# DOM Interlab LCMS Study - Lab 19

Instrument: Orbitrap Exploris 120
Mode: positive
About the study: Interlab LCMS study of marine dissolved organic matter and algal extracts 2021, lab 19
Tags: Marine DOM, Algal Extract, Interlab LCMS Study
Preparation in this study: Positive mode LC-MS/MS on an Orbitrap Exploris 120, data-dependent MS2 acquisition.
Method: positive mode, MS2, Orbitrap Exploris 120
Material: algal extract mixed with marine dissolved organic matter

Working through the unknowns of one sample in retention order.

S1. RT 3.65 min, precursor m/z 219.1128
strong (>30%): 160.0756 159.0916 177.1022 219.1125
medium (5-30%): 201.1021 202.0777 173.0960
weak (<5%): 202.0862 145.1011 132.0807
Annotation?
[M+H]+ of C12H14N2O2; a weak lead is N-Acetylserotonin, CC(=O)NCCc1c[nH]c2ccc(O)cc12 or something close to it. Class: Indoles and derivatives.
Possible structures for C12H14N2O2 [M+H]+ (probability): N-Acetylserotonin, CC(=O)NCCc1c[nH]c2ccc(O)cc12 (0.10); N-[2-(2-oxo-1,3-dihydroindol-3-yl)ethyl]acetamide, CC(=O)NCCC1C(=O)Nc2ccccc21 (0.09); 1-acetyl-1,2,3,3a,8,8ahexahydropyrrolo[2,3-b]indol-3a-ol, CC(=O)N1CCC2(O)c3ccccc3NC12 (0.04); something else (0.77)
Annotated peaks: m/z 219.1125 C12H15N2O2+ precursor; m/z 201.1021 C12H13N2O+ (loss of H2O); m/z 177.1022 C10H13N2O+ (loss of C2H2O); m/z 160.0756 C10H10NO+ (loss of C2H5NO); m/z 159.0916 C10H11N2+ (loss of C2H4O2); m/z 145.1011 C11H13+ (loss of CH2N2O2)

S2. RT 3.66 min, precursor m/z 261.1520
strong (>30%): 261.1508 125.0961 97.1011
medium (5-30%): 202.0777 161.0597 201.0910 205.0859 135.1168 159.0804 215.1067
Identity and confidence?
Low-mass fragments fit 125.0961 C8H13O+, 97.1011 C7H13+.

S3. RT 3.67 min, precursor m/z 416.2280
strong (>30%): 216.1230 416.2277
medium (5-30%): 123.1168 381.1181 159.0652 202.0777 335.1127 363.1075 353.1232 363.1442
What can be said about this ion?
Best ion formula, uncertain: C20H34NO8+.
Annotated peaks: m/z 416.2277 C20H34NO8+ precursor; m/z 216.1230 C10H18NO4+; m/z 159.0652 C7H11O4+; m/z 123.1168 C9H15+

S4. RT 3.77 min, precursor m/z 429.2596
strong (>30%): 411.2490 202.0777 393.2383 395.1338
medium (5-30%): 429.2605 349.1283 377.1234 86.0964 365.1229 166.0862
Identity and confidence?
Losses from the precursor: H2O to 411.2490, 2 H2O to 393.2383. Low-mass fragments fit 166.0862 C9H12NO2+, 86.0964 C5H12N+. Possible markers: 86.0964 (leucine or isoleucine immonium).

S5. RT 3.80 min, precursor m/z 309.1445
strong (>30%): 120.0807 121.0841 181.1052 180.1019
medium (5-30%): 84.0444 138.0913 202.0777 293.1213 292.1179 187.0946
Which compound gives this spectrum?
C15H21N2O5+; most likely C15H20N2O5 as [M+H]+. No structure assigned. Some main peaks are unassigned, so the spectrum may be mixed.

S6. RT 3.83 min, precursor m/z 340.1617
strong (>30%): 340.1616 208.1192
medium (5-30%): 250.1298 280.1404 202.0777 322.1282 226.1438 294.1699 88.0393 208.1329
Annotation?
Losses from the precursor: C2H4O2 to 280.1404, C5H8O4 to 208.1192. Low-mass fragments fit 88.0393 C3H6NO2+.

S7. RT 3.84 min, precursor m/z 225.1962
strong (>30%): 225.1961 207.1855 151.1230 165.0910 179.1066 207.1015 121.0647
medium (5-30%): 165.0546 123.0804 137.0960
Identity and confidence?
C13H25N2O+; most likely C13H24N2O as [M+H]+. No structure assigned.

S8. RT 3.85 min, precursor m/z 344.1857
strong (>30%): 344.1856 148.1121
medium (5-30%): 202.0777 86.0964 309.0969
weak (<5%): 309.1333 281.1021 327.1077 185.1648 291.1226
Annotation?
Best ion formula, uncertain: C20H26NO4+.
Annotated peaks: m/z 344.1856 C20H26NO4+ precursor; m/z 148.1121 C10H14N+; m/z 86.0964 C5H12N+
